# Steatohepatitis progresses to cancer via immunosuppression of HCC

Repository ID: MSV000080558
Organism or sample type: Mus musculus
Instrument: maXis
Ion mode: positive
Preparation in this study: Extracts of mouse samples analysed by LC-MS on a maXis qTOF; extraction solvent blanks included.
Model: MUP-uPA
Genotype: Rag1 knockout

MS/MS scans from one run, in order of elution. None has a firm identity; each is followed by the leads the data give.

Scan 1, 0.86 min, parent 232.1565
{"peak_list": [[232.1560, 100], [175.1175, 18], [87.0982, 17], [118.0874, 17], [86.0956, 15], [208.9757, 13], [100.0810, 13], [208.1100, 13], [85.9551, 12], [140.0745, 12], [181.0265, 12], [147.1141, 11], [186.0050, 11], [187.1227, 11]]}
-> Fragments with one fitting formula: 118.0874 C5H12NO2+, 86.0956 C5H12N+. Often a marker: 86.0956 (leucine or isoleucine immonium); isomers are possible.

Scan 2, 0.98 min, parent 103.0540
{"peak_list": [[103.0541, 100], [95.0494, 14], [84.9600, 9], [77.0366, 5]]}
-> Tentative composition C8H7+. This scan alone may not settle the call.

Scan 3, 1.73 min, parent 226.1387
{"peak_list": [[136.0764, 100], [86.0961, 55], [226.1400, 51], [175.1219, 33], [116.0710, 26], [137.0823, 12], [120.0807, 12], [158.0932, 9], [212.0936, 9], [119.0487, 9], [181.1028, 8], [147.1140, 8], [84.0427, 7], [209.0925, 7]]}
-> Fragments with one fitting formula: 86.0961 C5H12N+. Often a marker: 86.0961 (leucine or isoleucine immonium); isomers are possible.

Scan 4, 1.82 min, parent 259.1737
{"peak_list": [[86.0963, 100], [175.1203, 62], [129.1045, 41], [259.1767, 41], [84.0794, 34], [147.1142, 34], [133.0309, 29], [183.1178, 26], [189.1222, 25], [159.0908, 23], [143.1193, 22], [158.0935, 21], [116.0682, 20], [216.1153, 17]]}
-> Fragments with one fitting formula: 86.0963 C5H12N+, 84.0794 C5H10N+. Often a marker: 86.0963 (leucine or isoleucine immonium), 84.0794 (lysine or pipecolate immonium); isomers are possible.

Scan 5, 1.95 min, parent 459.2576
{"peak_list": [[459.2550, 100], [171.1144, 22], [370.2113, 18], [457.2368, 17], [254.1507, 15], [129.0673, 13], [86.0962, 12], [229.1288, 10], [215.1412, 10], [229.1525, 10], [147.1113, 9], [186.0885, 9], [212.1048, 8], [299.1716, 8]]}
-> Fragments with one fitting formula: 86.0962 C5H12N+. Often a marker: 86.0962 (leucine or isoleucine immonium); isomers are possible.

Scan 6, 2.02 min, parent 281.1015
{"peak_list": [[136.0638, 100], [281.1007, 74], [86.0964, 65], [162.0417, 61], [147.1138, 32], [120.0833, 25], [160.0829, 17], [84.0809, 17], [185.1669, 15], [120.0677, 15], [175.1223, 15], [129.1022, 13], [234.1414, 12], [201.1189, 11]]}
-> Likely formula C10H12N6O4 ([M+H]+, ion C10H13N6O4+). Confidence 0.83.
Peaks: 84.0809: C5H10N+ (C5H3N5O4 lost); 120.0677: C4H10NO3+ (C6H3N5O lost); 162.0417: C6H4N5O+ (C4H9NO3 lost); 281.1007: C10H13N6O4+ precursor
Chance of each structure for C10H12N6O4 [M+H]+: 3-hydroxy-2-(7H-purin-6-ylcarbamoylamino)butanoic acid, CC(O)C(NC(=O)Nc1ncnc2nc[nH]c12)C(=O)O, p=0.43; other, p=0.57

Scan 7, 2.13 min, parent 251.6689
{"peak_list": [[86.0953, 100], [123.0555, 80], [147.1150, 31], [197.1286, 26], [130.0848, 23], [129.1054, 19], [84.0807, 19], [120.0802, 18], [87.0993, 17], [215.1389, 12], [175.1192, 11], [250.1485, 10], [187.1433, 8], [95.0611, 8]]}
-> Unassigned.

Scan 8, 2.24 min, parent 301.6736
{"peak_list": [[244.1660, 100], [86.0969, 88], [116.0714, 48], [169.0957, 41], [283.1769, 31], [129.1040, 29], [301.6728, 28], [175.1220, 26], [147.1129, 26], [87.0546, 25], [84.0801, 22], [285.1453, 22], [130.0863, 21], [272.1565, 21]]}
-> Fragments with one fitting formula: 87.0546 C3H7N2O+, 86.0969 C5H12N+, 84.0801 C5H10N+. Often a marker: 86.0969 (leucine or isoleucine immonium), 84.0801 (lysine or pipecolate immonium); isomers are possible.
